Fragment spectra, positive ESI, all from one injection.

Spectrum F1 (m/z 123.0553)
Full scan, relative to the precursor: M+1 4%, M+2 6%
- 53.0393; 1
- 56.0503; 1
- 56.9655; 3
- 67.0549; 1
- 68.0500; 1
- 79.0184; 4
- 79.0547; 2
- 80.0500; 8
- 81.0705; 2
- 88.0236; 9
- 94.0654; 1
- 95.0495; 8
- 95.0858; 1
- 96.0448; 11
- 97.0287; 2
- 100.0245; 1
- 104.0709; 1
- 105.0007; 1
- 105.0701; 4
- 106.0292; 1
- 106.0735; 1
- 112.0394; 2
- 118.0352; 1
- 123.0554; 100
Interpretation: [M+H]+ of C6H6N2O; a weak lead is Nicotinamide, NC(=O)c1cccnc1 or something close to it. RT 323 s. Collision energy 30.

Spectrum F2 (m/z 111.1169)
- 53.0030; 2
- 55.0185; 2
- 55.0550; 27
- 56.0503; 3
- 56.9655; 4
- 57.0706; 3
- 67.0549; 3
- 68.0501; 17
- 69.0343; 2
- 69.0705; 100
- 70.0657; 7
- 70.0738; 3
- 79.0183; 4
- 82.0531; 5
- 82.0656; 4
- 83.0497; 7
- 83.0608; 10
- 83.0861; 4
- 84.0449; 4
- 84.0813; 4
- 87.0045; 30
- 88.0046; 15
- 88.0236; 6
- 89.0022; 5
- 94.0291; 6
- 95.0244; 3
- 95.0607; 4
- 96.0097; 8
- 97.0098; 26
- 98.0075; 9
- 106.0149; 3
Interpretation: Best ion formula, uncertain: C8H15+. Confidence 0.83. The spectrum may be mixed. RT 324 s. Collision energy 30.
Peaks: m/z 55.0550 C4H7+ loss of C4H8; m/z 69.0705 C5H9+ loss of C3H6

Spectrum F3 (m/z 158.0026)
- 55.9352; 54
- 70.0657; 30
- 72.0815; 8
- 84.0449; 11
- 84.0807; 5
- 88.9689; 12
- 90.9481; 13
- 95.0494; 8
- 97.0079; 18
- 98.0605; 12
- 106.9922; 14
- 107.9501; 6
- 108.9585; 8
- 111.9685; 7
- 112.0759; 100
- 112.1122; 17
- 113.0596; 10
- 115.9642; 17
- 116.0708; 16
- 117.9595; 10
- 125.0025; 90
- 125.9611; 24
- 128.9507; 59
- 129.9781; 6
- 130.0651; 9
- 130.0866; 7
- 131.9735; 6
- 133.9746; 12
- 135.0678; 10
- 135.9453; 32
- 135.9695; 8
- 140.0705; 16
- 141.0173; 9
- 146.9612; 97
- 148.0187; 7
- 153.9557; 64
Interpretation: Reads as iron adduct ion (FeC5H10O2+). Confidence 0.97. The spectrum may be mixed. RT 324 s. Collision energy 30.

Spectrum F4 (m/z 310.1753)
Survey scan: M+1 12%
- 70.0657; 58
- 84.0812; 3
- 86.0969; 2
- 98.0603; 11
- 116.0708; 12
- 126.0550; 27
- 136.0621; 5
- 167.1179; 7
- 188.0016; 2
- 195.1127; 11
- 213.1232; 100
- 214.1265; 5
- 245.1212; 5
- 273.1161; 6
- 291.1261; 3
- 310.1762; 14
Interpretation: Likely Pro-Pro-Pro, O=C(O)C1CCCN1C(=O)C1CCCN1C(=O)C1CCCN1 or a close isomer (C15H23N3O4, [M+H]+). Class: Polypeptides. Confidence 0.78. RT 324 s. Collision energy 30.
Structure candidates for C15H23N3O4 [M+H]+, most likely first: Pro-Pro-Pro, O=C(O)C1CCCN1C(=O)C1CCCN1C(=O)C1CCCN1 78%; other 22%
Peaks: m/z 70.0657 C4H8N+; m/z 98.0603 C5H8NO+; m/z 116.0708 C5H10NO2+; m/z 126.0550 C6H8NO2+; m/z 167.1179 C9H15N2O+; m/z 195.1127 C10H15N2O2+; m/z 213.1232 C10H17N2O3+ loss of C5H7NO; m/z 310.1762 precursor

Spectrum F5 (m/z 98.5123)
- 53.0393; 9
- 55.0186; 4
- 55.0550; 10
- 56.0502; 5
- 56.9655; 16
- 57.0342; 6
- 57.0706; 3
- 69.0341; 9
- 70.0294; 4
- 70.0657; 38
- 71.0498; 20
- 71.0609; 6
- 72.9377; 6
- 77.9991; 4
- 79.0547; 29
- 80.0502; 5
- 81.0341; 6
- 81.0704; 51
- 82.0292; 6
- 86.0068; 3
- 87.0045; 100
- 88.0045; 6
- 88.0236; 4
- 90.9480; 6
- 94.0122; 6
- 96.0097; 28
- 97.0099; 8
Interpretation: No confident match or formula. RT 325 s. Collision energy 30.

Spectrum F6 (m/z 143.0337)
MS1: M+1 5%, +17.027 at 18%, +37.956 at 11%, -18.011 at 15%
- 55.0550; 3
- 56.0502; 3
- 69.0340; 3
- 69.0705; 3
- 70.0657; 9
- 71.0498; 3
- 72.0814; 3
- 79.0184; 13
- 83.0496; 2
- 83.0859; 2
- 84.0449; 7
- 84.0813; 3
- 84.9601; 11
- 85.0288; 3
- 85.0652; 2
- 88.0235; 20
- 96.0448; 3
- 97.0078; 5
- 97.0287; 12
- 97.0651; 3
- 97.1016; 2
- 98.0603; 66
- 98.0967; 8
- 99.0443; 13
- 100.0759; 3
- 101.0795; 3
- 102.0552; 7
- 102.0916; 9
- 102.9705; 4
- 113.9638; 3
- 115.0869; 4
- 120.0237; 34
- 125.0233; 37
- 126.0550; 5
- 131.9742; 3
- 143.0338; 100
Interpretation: Losses from the precursor: H2O to 125.0233, CO2 to 99.0443, CH2O2 to 97.0287, CH2O2 + H2O to 79.0184. Low-mass fragments fit 125.0233 C6H5O3+, 99.0443 C5H7O2+, 97.0287 C5H5O2+, 85.0288 C4H5O2+, 79.0184 C5H3O+. RT 325 s. Collision energy 30.

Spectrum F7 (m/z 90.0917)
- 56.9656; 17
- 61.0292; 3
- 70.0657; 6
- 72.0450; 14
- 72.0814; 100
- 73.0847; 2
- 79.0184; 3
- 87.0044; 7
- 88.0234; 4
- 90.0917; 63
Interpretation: Tentatively Dimethylethanolamine, CN(C)CCO (C4H11NO, [M+H]+). Class: Organonitrogen compounds. Confidence 0.57. The spectrum may be mixed. RT 325 s. Collision energy 30.
Structure candidates for C4H11NO [M+H]+, most likely first: Dimethylethanolamine, CN(C)CCO 57%; other 43%
Peaks: m/z 72.0814 C4H10N+ loss of H2O; m/z 90.0917 precursor

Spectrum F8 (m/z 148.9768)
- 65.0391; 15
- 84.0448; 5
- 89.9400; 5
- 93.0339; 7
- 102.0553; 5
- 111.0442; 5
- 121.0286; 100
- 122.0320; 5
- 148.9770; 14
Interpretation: Unassigned. The spectrum may be mixed. RT 326 s. Collision energy 30.

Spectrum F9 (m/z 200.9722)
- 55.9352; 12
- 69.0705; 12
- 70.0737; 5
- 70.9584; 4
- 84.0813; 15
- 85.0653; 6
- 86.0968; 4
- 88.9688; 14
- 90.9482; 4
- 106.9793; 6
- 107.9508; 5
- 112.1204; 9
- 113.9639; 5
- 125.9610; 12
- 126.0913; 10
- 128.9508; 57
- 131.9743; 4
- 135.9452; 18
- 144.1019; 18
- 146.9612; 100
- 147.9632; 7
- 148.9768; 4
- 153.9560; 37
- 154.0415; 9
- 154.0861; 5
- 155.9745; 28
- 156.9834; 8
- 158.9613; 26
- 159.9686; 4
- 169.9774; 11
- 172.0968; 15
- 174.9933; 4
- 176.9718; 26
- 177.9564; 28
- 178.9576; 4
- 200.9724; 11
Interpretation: Likely inorganic or metal-containing ion. Confidence 0.80. The spectrum may be mixed. RT 326 s. Collision energy 30.

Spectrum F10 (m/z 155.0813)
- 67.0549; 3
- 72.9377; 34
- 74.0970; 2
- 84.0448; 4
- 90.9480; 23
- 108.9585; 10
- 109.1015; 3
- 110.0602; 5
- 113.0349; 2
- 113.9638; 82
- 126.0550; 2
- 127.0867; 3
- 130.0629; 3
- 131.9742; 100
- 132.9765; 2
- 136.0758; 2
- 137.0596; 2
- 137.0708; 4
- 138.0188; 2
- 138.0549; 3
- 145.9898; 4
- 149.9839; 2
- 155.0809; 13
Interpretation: Best ion formula, uncertain: C7H11N2O2+. Another ion of the same compound would help confirm this. Much of the strong signal is not assigned to this ion. The spectrum may be mixed. RT 326 s. Collision energy 30.

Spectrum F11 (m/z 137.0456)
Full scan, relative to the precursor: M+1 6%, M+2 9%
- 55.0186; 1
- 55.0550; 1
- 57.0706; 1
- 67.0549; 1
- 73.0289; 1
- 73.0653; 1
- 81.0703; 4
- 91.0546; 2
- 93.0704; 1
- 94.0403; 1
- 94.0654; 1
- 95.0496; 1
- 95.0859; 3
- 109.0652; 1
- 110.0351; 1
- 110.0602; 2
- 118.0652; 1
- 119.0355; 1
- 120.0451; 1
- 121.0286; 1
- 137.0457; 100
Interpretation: Composition C5H5N4O+; not identified further. RT 326 s. Collision energy 30.

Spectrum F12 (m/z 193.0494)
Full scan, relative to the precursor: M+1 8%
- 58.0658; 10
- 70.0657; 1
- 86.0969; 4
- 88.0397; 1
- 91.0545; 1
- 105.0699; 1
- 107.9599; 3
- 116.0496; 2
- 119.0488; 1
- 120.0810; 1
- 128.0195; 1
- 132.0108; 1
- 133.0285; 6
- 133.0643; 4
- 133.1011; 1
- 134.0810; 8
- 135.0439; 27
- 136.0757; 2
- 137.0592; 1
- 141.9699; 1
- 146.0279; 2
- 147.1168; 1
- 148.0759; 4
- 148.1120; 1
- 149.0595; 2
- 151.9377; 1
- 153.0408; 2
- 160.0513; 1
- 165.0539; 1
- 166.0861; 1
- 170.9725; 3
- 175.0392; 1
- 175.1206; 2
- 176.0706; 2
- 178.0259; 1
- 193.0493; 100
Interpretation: Losses from the precursor: C2H4O2 to 133.0285. Low-mass fragments fit 116.0496 C8H6N+, 58.0658 C3H8N+. RT 327 s. Collision energy 30.

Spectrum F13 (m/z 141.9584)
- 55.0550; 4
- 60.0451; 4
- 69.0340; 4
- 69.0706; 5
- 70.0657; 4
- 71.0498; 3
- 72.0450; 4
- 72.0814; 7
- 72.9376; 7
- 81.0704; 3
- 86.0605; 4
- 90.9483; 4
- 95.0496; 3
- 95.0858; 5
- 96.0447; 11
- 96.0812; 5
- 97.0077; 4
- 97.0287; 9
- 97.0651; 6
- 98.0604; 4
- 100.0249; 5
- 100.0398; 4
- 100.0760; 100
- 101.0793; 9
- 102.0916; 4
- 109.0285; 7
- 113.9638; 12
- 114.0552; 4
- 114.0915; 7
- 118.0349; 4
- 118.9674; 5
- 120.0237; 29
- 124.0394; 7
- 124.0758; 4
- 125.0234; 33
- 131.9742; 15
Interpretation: No confident match or formula. The spectrum may be mixed. RT 327 s. Collision energy 30.

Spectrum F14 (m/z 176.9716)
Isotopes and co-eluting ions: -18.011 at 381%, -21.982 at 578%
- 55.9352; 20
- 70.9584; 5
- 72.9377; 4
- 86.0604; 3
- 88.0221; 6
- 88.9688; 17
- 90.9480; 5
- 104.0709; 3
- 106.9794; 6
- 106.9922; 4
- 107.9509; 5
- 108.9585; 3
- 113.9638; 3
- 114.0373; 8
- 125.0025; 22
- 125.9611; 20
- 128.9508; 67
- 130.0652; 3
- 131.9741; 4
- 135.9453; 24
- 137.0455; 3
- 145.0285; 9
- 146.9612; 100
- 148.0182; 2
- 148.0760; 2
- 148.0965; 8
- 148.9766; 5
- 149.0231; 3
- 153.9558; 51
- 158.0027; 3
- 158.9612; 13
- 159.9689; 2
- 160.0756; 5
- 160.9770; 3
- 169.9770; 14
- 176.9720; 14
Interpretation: Likely inorganic or metal-containing ion. Confidence 0.80. RT 327 s. Collision energy 30.

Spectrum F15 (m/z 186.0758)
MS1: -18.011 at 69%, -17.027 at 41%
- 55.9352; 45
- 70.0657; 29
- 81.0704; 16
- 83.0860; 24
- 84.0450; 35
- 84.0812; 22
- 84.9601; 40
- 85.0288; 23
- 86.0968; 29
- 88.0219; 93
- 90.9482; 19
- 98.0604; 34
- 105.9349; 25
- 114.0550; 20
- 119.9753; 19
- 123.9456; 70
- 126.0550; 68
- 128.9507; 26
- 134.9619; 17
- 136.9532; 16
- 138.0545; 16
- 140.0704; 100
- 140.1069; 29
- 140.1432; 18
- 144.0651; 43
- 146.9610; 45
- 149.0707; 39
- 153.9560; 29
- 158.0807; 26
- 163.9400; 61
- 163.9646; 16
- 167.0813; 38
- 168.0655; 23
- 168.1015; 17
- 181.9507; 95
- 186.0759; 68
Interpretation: Best ion formula, uncertain: C8H12NO4+. RT 327 s. Collision energy 30.

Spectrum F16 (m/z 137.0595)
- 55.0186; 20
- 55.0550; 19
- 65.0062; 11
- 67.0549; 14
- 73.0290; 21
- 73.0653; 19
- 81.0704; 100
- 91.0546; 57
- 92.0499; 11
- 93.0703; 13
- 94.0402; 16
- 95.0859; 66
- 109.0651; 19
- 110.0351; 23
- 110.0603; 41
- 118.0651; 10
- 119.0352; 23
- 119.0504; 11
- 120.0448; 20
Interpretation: Likely formula C8H8O2 ([M+H]+, ion C8H9O2+). Confidence 0.80. The spectrum may be mixed. RT 327 s. Collision energy 30.
Structure candidates for C8H8O2 [M+H]+, most likely first: Phenylacetic acid, O=C(O)Cc1ccccc1 36%; other 64%
Peaks: m/z 55.0186 C3H3O+ loss of C5H6O; m/z 55.0550 C4H7+ loss of C4H2O2; m/z 67.0549 C5H7+ loss of C3H2O2; m/z 73.0290 C3H5O2+ loss of C5H4; m/z 81.0704 C6H9+ loss of C2O2; m/z 91.0546 C7H7+ loss of CH2O2; m/z 93.0703 C7H9+ loss of CO2; m/z 109.0651 C7H9O+ loss of CO; m/z 119.0504 C8H7O+ loss of H2O

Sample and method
Organism: Mus musculus
MS platform: Thermo Q Exactive Orbitrap
Time: day 21 after surgery
Method: positive mode
Strain: C57BL/6
Treatment: sham surgery
Material: kidney
Project: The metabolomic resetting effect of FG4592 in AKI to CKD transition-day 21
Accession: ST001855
